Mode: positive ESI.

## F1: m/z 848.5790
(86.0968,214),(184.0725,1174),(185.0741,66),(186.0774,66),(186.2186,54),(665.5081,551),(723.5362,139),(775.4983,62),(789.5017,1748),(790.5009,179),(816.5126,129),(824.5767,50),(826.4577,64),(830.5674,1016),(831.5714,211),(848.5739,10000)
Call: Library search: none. Formula: undetermined. Neutral losses: H2O to 830.5674, C3H9N to 789.5017. Small ions: 86.0968 C5H12N+.

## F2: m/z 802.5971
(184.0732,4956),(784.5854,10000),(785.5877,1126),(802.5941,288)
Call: Likely formula C44H84NO9P ([M+H]+, ion C44H85NO9P+). Estimated probability 0.80.
Peak assignments: 184.0732 C5H15NO4P+; 784.5854 C44H83NO8P+ (loss of H2O); 802.5941 precursor

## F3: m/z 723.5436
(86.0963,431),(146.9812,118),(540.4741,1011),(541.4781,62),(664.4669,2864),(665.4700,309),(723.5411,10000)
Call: Tentatively the lipid SM 34:2;O2 (C39H77N2O6P, [M+Na]+). Estimated probability 0.54.
Peak assignments: 86.0963 C5H12N+; 146.9812 C2H5NaO4P+; 664.4669 C36H68NNaO6P+ (loss of C3H9N); 723.5411 precursor

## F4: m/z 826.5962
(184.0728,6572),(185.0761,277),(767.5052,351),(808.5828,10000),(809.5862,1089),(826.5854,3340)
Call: Likely formula C46H84NO9P ([M+H]+, ion C46H85NO9P+). Estimated probability 0.85.
Peak assignments: 184.0728 C5H15NO4P+; 808.5828 C46H83NO8P+ (loss of H2O); 826.5854 precursor

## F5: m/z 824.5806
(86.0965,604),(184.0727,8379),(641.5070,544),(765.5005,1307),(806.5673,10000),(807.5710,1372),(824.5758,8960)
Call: Probably PC 38:5;O, C46H82NO9P, as [M+H]+. Estimated probability 0.88.
Peak assignments: 86.0965 C5H12N+; 184.0727 C5H15NO4P+; 806.5673 C46H81NO8P+ (loss of H2O); 824.5758 precursor

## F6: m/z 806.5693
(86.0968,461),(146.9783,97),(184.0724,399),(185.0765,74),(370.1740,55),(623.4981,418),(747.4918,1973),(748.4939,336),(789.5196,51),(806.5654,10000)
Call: Probably PC 36:3, C44H82NO8P, as [M+Na]+. Estimated probability 0.81.
Peak assignments: 86.0968 C5H12N+; 747.4918 C41H73NaO8P+ (loss of C3H9N); 806.5654 precursor

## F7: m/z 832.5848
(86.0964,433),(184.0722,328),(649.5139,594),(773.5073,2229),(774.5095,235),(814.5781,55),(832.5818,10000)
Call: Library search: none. Formula: undetermined. Neutral losses: C3H9N to 773.5073. Small ions: 86.0964 C5H12N+.

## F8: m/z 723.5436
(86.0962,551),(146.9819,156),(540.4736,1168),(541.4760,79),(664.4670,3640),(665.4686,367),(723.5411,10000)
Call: Tentatively the lipid SM 34:2;O2 (C39H77N2O6P, [M+Na]+). Estimated probability 0.54.
Peak assignments: 86.0962 C5H12N+; 146.9819 C2H5NaO4P+; 540.4736 C34H63NNaO2+; 664.4670 C36H68NNaO6P+ (loss of C3H9N); 723.5411 precursor

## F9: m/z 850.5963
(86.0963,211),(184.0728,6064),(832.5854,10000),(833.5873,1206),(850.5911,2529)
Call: Probably PC 40:6;O, C48H84NO9P, as [M+H]+. Estimated probability 0.87.
Peak assignments: 184.0728 C5H15NO4P+; 832.5854 C48H83NO8P+ (loss of H2O); 850.5911 precursor

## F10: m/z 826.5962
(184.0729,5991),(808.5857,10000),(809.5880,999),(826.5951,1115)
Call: Likely formula C46H84NO9P ([M+H]+, ion C46H85NO9P+). Class: Glycerophospholipids. Estimated probability 0.85.
Peak assignments: 184.0729 C5H15NO4P+; 808.5857 C46H83NO8P+ (loss of H2O); 826.5951 precursor

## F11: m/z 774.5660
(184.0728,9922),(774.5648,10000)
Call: Likely formula C42H80NO9P ([M+H]+, ion C42H81NO9P+). Estimated probability 0.85.
Peak assignments: 184.0728 C5H15NO4P+; 774.5648 precursor

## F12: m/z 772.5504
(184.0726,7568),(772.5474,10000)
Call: Probably PC 34:3;O, C42H78NO9P, as [M+H]+. Estimated probability 0.84.
Peak assignments: 184.0726 C5H15NO4P+; 772.5474 precursor

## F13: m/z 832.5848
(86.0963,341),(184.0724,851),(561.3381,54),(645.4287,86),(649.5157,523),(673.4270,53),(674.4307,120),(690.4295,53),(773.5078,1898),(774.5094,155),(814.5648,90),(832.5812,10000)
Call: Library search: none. Formula: undetermined. Neutral losses: C3H9N to 773.5078. Small ions: 86.0963 C5H12N+.

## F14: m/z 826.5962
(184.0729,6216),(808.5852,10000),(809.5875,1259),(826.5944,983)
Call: Likely formula C46H84NO9P ([M+H]+, ion C46H85NO9P+). Estimated probability 0.85.
Peak assignments: 184.0729 C5H15NO4P+; 808.5852 C46H83NO8P+ (loss of H2O); 826.5944 precursor

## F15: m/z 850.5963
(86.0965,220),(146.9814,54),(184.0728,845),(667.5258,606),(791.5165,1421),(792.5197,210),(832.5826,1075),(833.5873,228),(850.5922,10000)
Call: Ion formula probably C48H85NO9P+. Estimated probability 0.62.
Peak assignments: 86.0965 C5H12N+; 184.0728 C5H15NO4P+; 832.5826 C48H83NO8P+ (loss of H2O); 850.5922 precursor

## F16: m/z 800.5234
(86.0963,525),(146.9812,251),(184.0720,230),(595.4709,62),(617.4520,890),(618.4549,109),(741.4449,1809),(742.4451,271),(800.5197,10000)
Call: Tentatively the lipid PC 36:6 (C44H76NO8P, [M+Na]+). Estimated probability 0.58.
Peak assignments: 86.0963 C5H12N+; 146.9812 C2H5NaO4P+; 741.4449 C41H67NaO8P+ (loss of C3H9N); 800.5197 precursor

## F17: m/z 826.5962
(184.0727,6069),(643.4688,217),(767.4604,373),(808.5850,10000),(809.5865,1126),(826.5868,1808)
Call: Likely formula C46H84NO9P ([M+H]+, ion C46H85NO9P+). Estimated probability 0.85.
Peak assignments: 184.0727 C5H15NO4P+; 808.5850 C46H83NO8P+ (loss of H2O); 826.5868 precursor

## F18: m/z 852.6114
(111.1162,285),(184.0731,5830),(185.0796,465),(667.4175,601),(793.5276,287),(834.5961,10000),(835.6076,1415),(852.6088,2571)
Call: Probably PC 40:5;O, C48H86NO9P, as [M+H]+. Estimated probability 0.76.
Peak assignments: 184.0731 C5H15NO4P+; 185.0796 C9H13O4+; 834.5961 C48H85NO8P+ (loss of H2O); 835.6076 C48H86NO8P+•; 852.6088 precursor

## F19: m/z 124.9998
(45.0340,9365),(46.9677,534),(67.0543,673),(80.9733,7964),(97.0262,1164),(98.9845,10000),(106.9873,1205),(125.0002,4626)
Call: Likely formula C2H5O4P ([M+H]+, ion C2H6O4P+). Estimated probability 0.74.
Peak assignments: 45.0340 C2H5O+ (loss of HPO3); 80.9733 H2O3P+ (loss of C2H4O); 98.9845 H4O4P+ (loss of C2H2); 125.0002 precursor
Candidates, with the chance of each: O=P1(O)OCCO1 as [M+H]+, p=0.39; 2-Hydroxyethyl phosphate, O=P(O)(O)OCCO as [M+H-H2O]+, p=0.08; not listed, p=0.53

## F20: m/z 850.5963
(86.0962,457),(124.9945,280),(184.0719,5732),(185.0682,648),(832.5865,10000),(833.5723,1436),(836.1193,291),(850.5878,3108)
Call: Probably PC 40:6;O, C48H84NO9P, as [M+H]+. Estimated probability 0.85.
Peak assignments: 86.0962 C5H12N+; 184.0719 C9H12O4+•; 832.5865 C48H83NO8P+ (loss of H2O); 850.5878 precursor

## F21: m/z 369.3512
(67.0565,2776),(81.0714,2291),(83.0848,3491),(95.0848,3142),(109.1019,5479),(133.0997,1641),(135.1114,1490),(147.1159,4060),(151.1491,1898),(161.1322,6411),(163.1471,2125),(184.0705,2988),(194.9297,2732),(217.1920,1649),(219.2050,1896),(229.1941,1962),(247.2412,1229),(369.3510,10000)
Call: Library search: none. Formula: undetermined. Small ions: 163.1471 C12H19+, 161.1322 C12H17+, 147.1159 C11H15+, 95.0848 C7H11+, 83.0848 C6H11+.

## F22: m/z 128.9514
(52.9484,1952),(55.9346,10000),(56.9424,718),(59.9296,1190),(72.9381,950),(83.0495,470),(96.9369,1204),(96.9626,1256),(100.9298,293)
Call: Reads as inorganic or metal-containing ion. Estimated probability 0.80.

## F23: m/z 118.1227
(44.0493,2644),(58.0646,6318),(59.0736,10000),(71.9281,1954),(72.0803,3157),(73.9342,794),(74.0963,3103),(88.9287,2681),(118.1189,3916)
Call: Likely N,N-Diethylethanolamine, CCN(CC)CCO (C6H15NO, [M+H]+). Estimated probability 0.77.
Peak assignments: 44.0493 C2H6N+ (loss of C4H10O); 58.0646 C3H8N+ (loss of C3H8O); 72.0803 C4H10N+ (loss of C2H6O); 74.0963 C4H12N+ (loss of C2H4O)
Candidates for C6H15NO [M+H]+, with the chance of each: N,N-Diethylethanolamine, CCN(CC)CCO, p=0.77; not listed, p=0.23

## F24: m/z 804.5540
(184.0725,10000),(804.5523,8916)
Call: Likely formula C46H78NO8P ([M+H]+, ion C46H79NO8P+). Class: Glycerophospholipids. Estimated probability 0.92.
Peak assignments: 184.0725 C5H15NO4P+; 804.5523 precursor

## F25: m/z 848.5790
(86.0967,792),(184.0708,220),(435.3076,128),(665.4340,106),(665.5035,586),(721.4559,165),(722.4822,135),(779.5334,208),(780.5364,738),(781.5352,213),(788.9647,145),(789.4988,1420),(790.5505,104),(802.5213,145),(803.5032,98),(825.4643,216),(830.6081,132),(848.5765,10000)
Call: Ion formula probably C46H84NNaO9P+. Estimated probability 0.56.
Peak assignments: 86.0967 C5H12N+; 789.4988 C43H75NaO9P+ (loss of C3H9N); 848.5765 precursor

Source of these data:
Sample origin: Homo sapiens
Mass spectrometer: 6545 Q-TOF LC/MS
Title: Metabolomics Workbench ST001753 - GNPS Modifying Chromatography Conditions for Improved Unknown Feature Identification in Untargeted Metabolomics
